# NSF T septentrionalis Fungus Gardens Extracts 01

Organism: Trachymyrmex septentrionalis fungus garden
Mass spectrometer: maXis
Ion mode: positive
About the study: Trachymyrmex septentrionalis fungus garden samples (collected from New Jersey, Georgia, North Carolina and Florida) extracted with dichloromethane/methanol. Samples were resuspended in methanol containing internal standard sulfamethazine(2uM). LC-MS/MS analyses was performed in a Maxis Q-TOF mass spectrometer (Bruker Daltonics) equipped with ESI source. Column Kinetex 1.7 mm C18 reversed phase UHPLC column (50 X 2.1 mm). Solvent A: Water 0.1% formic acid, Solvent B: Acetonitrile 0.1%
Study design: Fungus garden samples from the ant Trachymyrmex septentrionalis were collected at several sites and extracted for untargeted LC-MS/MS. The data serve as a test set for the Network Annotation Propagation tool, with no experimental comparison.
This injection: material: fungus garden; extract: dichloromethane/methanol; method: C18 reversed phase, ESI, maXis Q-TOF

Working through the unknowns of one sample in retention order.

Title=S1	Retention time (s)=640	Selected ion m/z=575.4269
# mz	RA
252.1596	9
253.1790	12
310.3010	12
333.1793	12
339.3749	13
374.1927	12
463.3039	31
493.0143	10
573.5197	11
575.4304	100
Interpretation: Best ion formula, uncertain: C33H60NaO6+. This scan alone may not settle the call.

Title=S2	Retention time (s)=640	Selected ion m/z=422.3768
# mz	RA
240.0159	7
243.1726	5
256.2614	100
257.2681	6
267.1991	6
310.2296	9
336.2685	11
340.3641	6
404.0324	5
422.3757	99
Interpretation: Best ion formula, uncertain: C30H48N+. This scan alone may not settle the call.

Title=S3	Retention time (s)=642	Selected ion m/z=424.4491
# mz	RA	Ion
186.1839	6
256.2634	100	C16H34NO+
257.2743	13
259.0612	7
341.3575	6
352.3587	17	C23H46NO+ (loss of C5H12)
390.2687	5
422.3110	6
422.3784	43
Interpretation: [M+H]+ of C28H57NO; a weak lead is N-dodecylhexadecanamide, CCCCCCCCCCCCCCCC(=O)NCCCCCCCCCCCC or something close to it. This scan alone may not settle the call.
Chance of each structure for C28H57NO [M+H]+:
  N-dodecylhexadecanamide, CCCCCCCCCCCCCCCC(=O)NCCCCCCCCCCCC: 59%
  something else: 41%

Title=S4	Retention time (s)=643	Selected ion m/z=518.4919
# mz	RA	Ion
182.1922	14
189.1695	7
251.0454	9
252.2326	21	C16H30NO+
312.3258	100	C20H42NO+
313.3296	28
314.3312	6
448.4530	97	C30H58NO+ (loss of C4H6O)
449.4544	26
518.4930	15	C34H64NO2+ (precursor)
Interpretation: Best ion formula, uncertain: C34H64NO2+. This scan alone may not settle the call.

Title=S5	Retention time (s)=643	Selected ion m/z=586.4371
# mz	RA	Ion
342.2211	3
418.2459	21
419.2516	8
474.3110	100	C28H45NO3P+
474.3941	3
475.3163	31
476.3201	6
530.3758	23	C32H53NO3P+ (loss of C4H8)
531.3785	7
586.4352	3	C36H61NO3P+ (precursor)
Interpretation: Ion C36H61NO3P+, likely [M+H]+ of C36H60NO3P; structure open. Class: Benzene and substituted derivatives. This scan alone may not settle the call.
Chance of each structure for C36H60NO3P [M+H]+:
  CCCCN(CCCC)P(=O)(Oc1ccc(C(C)(C)C)cc1C(C)(C)C)Oc1ccc(C(C)(C)C)cc1C(C)(C)C (in silico): 9%
  CC(C)(C)c1cc(C(C)(C)C)c(OP(N)(=O)Oc2c(C(C)(C)C)cc(C(C)(C)C)cc2C(C)(C)C)c(C(C)(C)C)c1 (in silico): 3%
  something else: 88%

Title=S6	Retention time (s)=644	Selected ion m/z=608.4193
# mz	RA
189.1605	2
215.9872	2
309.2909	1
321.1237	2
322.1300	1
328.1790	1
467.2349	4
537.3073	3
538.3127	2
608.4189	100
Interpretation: Best ion formula, uncertain: C36H60NNaO3P+. Another ion of the same compound would help confirm this.

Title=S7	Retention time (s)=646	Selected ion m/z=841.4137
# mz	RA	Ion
415.1715	15
513.2371	13
563.2272	100	C32H35O9+
563.3246	17
564.2296	50
619.2888	89	C36H43O9+
620.2886	27
675.3450	13	C47H47O4+
676.3497	17
761.5911	14
Interpretation: Tentatively CC(C)(C)c1cc(CCC(=O)OCC(COC(=O)CCc2ccc(O)cc2)(COC(=O)CCc2ccc(O)cc2)COC(=O)CCc2ccc(O)cc2)cc(C(C)(C)C)c1O (C49H60O12, [M+H]+). Class: Carboxylic acids and derivatives. This scan alone may not settle the call.
Chance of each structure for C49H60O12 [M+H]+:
  CC(C)(C)c1cc(CCC(=O)OCC(COC(=O)CCc2ccc(O)cc2)(COC(=O)CCc2ccc(O)cc2)COC(=O)CCc2ccc(O)cc2)cc(C(C)(C)C)c1O: 59%
  something else: 41%

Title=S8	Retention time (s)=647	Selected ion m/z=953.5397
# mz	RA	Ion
563.2247	100	C31H32N4NaO5+
564.2343	32
565.2310	26
619.2964	36	C33H44N2NaO8+
620.2916	37	C32H43N3NaO8+
675.3517	89
676.3323	18	C39H47N3NaO6+
677.3538	23
731.4110	42
732.4117	39	C47H55N3NaO3+
Interpretation: Best ion formula, uncertain: C56H74N4NaO8+. Another ion of the same compound would help confirm this.

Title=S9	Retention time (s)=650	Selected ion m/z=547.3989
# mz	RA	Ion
193.0124	47	C9H5O5+
194.0155	6
284.3047	6
305.1381	100	C17H21O5+
306.1363	13
323.1694	4
373.1723	4
391.2366	4
461.3567	4
531.5161	4
Interpretation: [M+H]+ of C33H54O6; a weak lead is Tris(2-ethylhexyl)trimellitate, CCCCC(CC)COC(=O)c1ccc(C(=O)OCC(CC)CCCC)c(C(=O)OCC(CC)CCCC)c1 or something close to it. This scan alone may not settle the call.
Chance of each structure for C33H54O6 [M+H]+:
  Tris(2-ethylhexyl)trimellitate, CCCCC(CC)COC(=O)c1ccc(C(=O)OCC(CC)CCCC)c(C(=O)OCC(CC)CCCC)c1: 36%
  trioctyl benzene-1,2,4-tricarboxylate, CCCCCCCCOC(=O)c1ccc(C(=O)OCCCCCCCC)c(C(=O)OCCCCCCCC)c1: 18%
  CCCCCC(C)COC(=O)c1ccc(C(=O)OCCC(C)CCCC)c(C(=O)OCCCCC(C)CC)c1: 5%
  something else: 41%

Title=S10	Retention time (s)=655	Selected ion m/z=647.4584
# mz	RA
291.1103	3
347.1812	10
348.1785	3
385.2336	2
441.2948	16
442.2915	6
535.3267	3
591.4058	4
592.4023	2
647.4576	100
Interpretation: Ion formula C42H64O3P+; adduct and structure open. This scan alone may not settle the call.

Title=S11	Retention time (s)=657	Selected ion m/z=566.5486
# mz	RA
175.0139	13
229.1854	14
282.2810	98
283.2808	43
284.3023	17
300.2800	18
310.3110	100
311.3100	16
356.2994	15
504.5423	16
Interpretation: Tentatively the lipid Cer 36:1;O2 (C36H71NO3, [M+H]+).

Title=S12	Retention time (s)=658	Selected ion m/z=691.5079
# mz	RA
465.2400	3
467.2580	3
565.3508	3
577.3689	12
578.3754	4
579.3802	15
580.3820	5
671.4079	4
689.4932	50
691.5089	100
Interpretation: Best ion formula, uncertain: C39H72NaO8+. Another ion of the same compound would help confirm this.

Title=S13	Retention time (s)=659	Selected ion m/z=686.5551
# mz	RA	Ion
195.0639	25
197.0798	42	C10H13O4+
221.0447	64	C11H9O5+
223.0618	41
239.0535	30
241.0703	100	C11H13O6+
259.0815	13	C11H15O7+
577.3630	13
669.4065	24
670.4142	17
Interpretation: Best ion formula, uncertain: C39H76NO8+. This scan alone may not settle the call.

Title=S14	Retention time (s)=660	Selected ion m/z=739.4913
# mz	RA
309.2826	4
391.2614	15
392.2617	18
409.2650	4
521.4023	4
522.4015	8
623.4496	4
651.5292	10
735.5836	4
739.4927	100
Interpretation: Best ion formula, uncertain: C41H72O9P+. Another ion of the same compound would help confirm this.

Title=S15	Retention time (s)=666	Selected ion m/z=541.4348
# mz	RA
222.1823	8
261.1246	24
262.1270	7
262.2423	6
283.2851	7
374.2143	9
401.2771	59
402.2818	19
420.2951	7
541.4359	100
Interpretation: Best ion formula, uncertain: C30H63NaO4P+.

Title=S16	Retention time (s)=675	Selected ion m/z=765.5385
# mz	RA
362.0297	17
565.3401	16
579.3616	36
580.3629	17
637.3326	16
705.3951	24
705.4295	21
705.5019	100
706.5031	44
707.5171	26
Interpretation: Best ion formula, uncertain: C42H79NaO8P+. Another ion of the same compound would help confirm this. Some main peaks are unassigned, so the spectrum may be mixed.

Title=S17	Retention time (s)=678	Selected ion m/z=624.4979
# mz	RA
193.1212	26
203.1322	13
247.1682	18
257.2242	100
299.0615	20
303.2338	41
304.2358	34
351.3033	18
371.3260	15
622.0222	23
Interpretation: Best ion formula, uncertain: C40H66NO4+. This scan alone may not settle the call.

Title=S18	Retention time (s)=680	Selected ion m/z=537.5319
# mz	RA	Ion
254.2497	3
256.2558	3
271.2734	3
279.2278	3
281.2899	14
282.2782	100	C18H36NO+
283.2848	23
284.2867	4
299.3076	5
301.3107	3
Interpretation: [M+H]+ of C34H68N2O2; a weak lead is N-[2-(hexadecanoylamino)ethyl]hexadecanamide, CCCCCCCCCCCCCCCC(=O)NCCNC(=O)CCCCCCCCCCCCCCC or something close to it. This scan alone may not settle the call.
Chance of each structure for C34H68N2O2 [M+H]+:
  N-[2-(hexadecanoylamino)ethyl]hexadecanamide, CCCCCCCCCCCCCCCC(=O)NCCNC(=O)CCCCCCCCCCCCCCC: 69%
  something else: 31%

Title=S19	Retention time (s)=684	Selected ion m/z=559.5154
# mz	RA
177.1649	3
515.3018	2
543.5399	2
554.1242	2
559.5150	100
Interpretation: Best ion formula, uncertain: C34H68N2NaO2+. Another ion of the same compound would help confirm this.

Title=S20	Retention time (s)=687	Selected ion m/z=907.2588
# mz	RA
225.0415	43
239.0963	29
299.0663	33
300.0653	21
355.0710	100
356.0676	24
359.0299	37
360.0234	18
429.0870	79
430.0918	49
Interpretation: Reads as siloxane background ion.

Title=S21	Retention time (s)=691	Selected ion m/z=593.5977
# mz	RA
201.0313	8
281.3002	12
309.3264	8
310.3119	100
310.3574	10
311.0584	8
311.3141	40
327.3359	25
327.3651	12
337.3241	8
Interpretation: Ion formula C38H77N2O2+; adduct and structure open. This scan alone may not settle the call.

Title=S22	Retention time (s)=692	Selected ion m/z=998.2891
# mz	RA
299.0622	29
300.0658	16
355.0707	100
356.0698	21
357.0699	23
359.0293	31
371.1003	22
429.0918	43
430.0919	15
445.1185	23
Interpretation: Reads as siloxane background ion.

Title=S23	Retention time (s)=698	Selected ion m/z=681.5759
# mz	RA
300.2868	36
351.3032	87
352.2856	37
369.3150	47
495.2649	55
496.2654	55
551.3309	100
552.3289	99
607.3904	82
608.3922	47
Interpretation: Best ion formula, uncertain: C40H77N2O6+. This scan alone may not settle the call. Some main peaks are unassigned, so the spectrum may be mixed.

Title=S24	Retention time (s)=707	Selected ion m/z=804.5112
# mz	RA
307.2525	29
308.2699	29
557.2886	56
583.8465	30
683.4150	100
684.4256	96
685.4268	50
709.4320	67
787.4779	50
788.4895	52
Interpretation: Best ion formula, uncertain: C41H74NO14+. Another ion of the same compound would help confirm this.

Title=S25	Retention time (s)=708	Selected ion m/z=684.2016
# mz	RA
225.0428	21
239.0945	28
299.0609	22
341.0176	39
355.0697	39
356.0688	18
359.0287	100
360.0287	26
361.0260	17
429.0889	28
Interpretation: Reads as siloxane background ion.

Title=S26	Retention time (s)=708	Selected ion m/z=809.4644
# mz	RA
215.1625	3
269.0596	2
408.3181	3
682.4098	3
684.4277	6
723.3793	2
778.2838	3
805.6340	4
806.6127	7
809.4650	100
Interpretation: Best ion formula, uncertain: C41H70NaO14+. This scan alone may not settle the call.

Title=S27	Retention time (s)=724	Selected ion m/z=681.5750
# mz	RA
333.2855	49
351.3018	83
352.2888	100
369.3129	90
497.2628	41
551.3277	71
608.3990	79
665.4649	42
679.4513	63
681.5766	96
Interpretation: Best ion formula, uncertain: C40H77N2O6+. This scan alone may not settle the call. Some main peaks are unassigned, so the spectrum may be mixed.

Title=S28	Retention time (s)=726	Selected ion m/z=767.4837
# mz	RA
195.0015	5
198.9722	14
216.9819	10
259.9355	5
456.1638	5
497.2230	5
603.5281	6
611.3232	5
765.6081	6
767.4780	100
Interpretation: Best ion formula, uncertain: C40H73NaO10P+.

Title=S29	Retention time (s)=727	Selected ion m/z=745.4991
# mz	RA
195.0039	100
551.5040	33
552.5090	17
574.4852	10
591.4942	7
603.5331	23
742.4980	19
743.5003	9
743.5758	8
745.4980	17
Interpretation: Ion formula C38H75NaO10P+; adduct and structure open.

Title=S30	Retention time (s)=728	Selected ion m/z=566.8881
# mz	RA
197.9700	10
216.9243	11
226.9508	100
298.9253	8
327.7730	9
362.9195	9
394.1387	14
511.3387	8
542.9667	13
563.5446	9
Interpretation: Reads as inorganic or metal-containing ion.
